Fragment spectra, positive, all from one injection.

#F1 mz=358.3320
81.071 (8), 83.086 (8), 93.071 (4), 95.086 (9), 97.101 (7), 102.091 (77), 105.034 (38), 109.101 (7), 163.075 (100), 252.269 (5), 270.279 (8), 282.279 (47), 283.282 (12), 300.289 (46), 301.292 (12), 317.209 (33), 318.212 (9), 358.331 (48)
C21H44NO3+; most likely C21H43NO3 as [M+H]+. No structure assigned. Elutes at 5.3 min.

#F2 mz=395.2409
81.071 (2, C6H9+), 83.086 (1, C6H11+), 95.086 (1, C7H11+), 109.102 (1), 119.085 (5, C9H11+), 121.102 (1), 126.039 (2), 183.102 (2, C10H15O3+), 209.115 (6, C10H18NaO3+), 210.098 (1), 295.151 (6, C14H24NaO5+), 297.135 (2), 307.155 (1), 336.204 (1), 363.214 (4, C19H32NaO5+ (loss of CH4O)), 378.218 (2), 379.313 (5), 395.240 (100, C20H36NaO6+ precursor)
Tentative composition C20H36NaO6+. Confidence 0.57. Elutes at 5.3 min.

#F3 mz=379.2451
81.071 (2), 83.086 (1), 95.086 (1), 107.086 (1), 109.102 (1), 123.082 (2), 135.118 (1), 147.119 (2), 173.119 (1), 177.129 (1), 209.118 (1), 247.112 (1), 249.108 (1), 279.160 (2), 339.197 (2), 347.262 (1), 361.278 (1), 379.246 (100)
Tentative composition C20H36NaO5+. This scan alone may not settle the call. Elutes at 5.3 min.

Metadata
Sample origin: Zea mays with Bacillus subtilis
Mass spectrometer: Q-Exactive
Preparation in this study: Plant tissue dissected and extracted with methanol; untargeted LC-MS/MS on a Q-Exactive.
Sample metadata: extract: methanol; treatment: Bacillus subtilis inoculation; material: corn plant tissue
Title: Corn-Bacillus Interaction V
